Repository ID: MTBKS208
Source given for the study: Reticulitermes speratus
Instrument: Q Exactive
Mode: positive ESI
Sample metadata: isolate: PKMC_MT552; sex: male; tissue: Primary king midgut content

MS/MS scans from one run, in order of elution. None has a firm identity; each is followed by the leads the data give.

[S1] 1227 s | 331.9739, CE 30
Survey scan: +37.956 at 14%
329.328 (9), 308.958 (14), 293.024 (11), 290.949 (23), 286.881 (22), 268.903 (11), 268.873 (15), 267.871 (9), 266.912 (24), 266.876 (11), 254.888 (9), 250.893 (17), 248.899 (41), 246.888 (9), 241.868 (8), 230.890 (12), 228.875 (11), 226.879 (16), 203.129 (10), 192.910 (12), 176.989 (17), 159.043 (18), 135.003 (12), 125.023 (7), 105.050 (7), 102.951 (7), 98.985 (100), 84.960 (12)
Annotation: Reads as inorganic or metal-containing ion.

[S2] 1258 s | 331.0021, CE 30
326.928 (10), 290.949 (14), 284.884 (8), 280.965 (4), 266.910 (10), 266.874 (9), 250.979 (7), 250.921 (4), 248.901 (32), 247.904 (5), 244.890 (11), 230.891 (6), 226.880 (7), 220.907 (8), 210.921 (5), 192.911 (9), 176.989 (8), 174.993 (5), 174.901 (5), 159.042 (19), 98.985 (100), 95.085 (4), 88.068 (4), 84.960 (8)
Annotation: Reads as inorganic or metal-containing ion. The spectrum may be mixed.

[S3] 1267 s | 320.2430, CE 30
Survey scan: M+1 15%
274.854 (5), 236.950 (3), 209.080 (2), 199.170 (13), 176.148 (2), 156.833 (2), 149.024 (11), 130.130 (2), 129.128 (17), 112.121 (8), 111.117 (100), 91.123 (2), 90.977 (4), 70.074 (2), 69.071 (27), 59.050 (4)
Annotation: Ranked ion formulas (unconfirmed): C16H34NO5+, score 0.83. If C16H34NO5+: fragment formulas: 199.170 C12H23O2+, 129.128 C8H17O+, 111.117 C8H15+, 69.071 C5H9+. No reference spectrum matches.

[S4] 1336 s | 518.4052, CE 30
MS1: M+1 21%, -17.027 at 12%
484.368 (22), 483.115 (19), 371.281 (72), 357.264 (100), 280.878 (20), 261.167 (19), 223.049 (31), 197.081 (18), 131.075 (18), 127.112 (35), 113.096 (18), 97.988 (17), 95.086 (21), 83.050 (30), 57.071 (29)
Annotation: Ion formula probably C28H56NO7+.
Fragment ions: m/z 57.071 C4H9+ | m/z 83.050 C5H7O+ | m/z 95.086 C7H11+ | m/z 97.988 C3NO3+ | m/z 113.096 C7H13O+ | m/z 127.112 C8H15O+ | m/z 197.081 C10H13O4+ | m/z 357.264 C20H37O5+ | m/z 371.281 C21H39O5+

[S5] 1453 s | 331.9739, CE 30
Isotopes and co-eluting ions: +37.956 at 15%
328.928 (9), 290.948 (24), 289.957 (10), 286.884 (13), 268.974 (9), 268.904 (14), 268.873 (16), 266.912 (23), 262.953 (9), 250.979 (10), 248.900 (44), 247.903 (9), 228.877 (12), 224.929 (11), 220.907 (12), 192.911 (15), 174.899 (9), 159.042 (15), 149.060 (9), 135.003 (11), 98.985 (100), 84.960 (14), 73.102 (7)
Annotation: Reads as inorganic or metal-containing ion.

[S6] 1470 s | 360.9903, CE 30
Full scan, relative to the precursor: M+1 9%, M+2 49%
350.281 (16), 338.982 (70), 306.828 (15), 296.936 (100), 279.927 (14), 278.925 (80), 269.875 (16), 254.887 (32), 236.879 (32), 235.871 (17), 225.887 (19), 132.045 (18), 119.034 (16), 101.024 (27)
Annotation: Reads as inorganic or metal-containing ion.

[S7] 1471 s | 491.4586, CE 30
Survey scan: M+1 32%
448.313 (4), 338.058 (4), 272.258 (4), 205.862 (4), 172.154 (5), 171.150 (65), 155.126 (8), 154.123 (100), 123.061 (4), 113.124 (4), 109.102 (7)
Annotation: Likely formula C31H58N2O2 ([M+H]+, ion C31H59N2O2+).
Fragment ions: m/z 109.102 C8H13+ | m/z 154.123 C9H16NO+ | m/z 171.150 C9H19N2O+ | m/z 272.258 C16H34NO2+

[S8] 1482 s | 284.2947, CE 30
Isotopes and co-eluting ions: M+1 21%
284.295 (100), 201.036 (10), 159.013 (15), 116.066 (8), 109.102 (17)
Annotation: Ion formula probably C18H38NO+.

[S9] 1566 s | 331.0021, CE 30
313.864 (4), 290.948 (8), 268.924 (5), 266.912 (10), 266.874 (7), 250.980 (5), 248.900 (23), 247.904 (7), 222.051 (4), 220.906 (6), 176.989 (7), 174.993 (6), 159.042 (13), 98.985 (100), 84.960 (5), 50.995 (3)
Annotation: Reads as inorganic or metal-containing ion.

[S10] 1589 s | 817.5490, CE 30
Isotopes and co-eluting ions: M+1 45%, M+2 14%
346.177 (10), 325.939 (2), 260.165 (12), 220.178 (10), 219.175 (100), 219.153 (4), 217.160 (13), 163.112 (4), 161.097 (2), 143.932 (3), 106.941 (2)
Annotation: Likely formula C48H69N3O7 ([M+NH4]+, ion C48H73N4O7+). Class: Benzene and substituted derivatives.
Fragment ions: m/z 217.160 C15H21O+ | m/z 219.175 C15H23O+ | m/z 260.165 C16H22NO2+ | m/z 346.177 C18H24N3O4+
Structure candidates for C48H69N3O7 [M+NH4]+, most likely first: CC(C)(C)c1cc(Cn2c(=O)n(Cc3cc(C(C)(C)C)c(O)c(C(C)(C)C)c3)c(=O)n(Cc3cc(C(C)(C)C)c(O)c(C(C)(C)CO)c3)c2=O)cc(C(C)(C)C)c1O (in silico) 0.06 | CC(C)(C)c1cc(Cn2c(=O)n(Cc3cc(C(C)(C)C)c(O)c(C(C)(C)C)c3)c(=O)n(C(O)c3cc(C(C)(C)C)c(O)c(C(C)(C)C)c3)c2=O)cc(C(C)(C)C)c1O (in silico) 0.06 | none of these 0.88

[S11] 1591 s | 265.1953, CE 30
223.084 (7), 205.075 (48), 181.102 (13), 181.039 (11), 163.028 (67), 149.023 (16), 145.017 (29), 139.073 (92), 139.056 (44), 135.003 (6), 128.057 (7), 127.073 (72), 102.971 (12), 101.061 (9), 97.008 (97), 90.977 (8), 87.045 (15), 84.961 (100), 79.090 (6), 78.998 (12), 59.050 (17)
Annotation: Formula: undetermined. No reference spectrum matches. The spectrum may be mixed.

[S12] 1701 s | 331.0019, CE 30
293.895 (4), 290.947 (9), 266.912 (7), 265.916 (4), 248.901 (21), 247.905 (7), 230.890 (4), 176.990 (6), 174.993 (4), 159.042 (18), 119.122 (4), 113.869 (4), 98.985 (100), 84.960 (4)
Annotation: Reads as inorganic or metal-containing ion. The spectrum may be mixed.

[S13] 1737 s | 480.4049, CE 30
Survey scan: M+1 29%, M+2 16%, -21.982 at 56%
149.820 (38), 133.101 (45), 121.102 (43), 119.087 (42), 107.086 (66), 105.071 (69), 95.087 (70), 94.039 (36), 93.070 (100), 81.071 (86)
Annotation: Ion formula probably C29H54NO4+.
Fragment ions: m/z 81.071 C6H9+ | m/z 93.070 C7H9+ | m/z 95.087 C7H11+ | m/z 105.071 C8H9+ | m/z 107.086 C8H11+ | m/z 119.087 C9H11+ | m/z 121.102 C9H13+ | m/z 133.101 C10H13+

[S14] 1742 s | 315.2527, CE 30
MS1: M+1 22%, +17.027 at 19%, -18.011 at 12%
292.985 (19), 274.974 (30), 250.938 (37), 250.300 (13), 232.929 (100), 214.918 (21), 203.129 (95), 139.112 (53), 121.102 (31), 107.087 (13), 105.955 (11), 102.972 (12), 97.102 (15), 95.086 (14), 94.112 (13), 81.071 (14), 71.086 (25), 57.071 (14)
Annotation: Ion formula C18H35O4+; adduct and structure open. Some main peaks are unassigned, so the spectrum may be mixed.

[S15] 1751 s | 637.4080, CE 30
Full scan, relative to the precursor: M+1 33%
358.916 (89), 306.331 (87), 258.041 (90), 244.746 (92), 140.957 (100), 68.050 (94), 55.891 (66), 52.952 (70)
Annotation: Ion formula C34H62KO8+; adduct and structure open. This ion alone may not settle the call. Some main peaks are unassigned, so the spectrum may be mixed.

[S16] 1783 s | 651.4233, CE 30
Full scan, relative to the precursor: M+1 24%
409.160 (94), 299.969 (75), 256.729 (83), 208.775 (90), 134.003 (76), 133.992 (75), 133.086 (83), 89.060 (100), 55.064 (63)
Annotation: Ion formula C35H64KO8+; adduct and structure open. This ion alone may not settle the call. Some main peaks are unassigned, so the spectrum may be mixed.

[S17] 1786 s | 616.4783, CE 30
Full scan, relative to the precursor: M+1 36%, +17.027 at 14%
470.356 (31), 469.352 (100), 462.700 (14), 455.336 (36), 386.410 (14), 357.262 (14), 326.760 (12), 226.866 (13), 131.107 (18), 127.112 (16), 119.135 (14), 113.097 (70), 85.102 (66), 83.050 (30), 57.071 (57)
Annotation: Likely formula C34H62O8 ([M+NH4]+, ion C34H66NO8+).
Fragment ions: m/z 57.071 C4H9+ | m/z 83.050 C5H7O+ | m/z 85.102 C6H13+ | m/z 113.097 C7H13O+ | m/z 127.112 C8H15O+ | m/z 131.107 C7H15O2+
Structure candidates for C34H62O8 [M+NH4]+, most likely first: CCCCCCCC(=O)OCC(COC(=O)CCCCCC)(COC(=O)CCCCCC)COC(=O)CCCCCC (in silico) 0.14 | CCCCCCCC(=O)OCC(COC(=O)CCCCC)(COC(=O)CCCCCC)COC(=O)CCCCCCC 0.06 | none of these 0.80

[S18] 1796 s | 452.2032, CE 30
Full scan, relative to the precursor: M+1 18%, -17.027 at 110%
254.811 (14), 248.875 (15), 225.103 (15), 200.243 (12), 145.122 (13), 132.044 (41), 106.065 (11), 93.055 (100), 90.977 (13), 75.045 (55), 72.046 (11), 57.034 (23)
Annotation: Likely formula C21H26N2O8 ([M+NH4]+, ion C21H30N3O8+). Class: Benzene and substituted derivatives. A better scan would help confirm this.
Fragment ions: m/z 57.034 C3H5O+ | m/z 72.046 C3H6NO+ | m/z 75.045 C3H7O2+ | m/z 93.055 C3H9O3+ | m/z 106.065 C7H8N+ | m/z 132.044 C8H6NO+ | m/z 145.122 C8H17O2+ | m/z 225.103 C14H13N2O+
Structure candidates for C21H26N2O8 [M+NH4]+, most likely first: O=C(Nc1ccc(Cc2ccc(NC(=O)OCC(O)CO)cc2)cc1)OCC(O)CO (in silico) 0.17 | O=C(Nc1ccc(Cc2ccc(NC(=O)OC(CO)CO)cc2)cc1)OC(CO)CO 0.05 | none of these 0.78

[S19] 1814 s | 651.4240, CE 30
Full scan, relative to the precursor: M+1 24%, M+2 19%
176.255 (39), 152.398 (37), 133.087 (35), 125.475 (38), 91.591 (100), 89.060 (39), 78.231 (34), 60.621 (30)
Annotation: Ion formula C35H64KO8+; adduct and structure open. This ion alone may not settle the call. Some main peaks are unassigned, so the spectrum may be mixed.
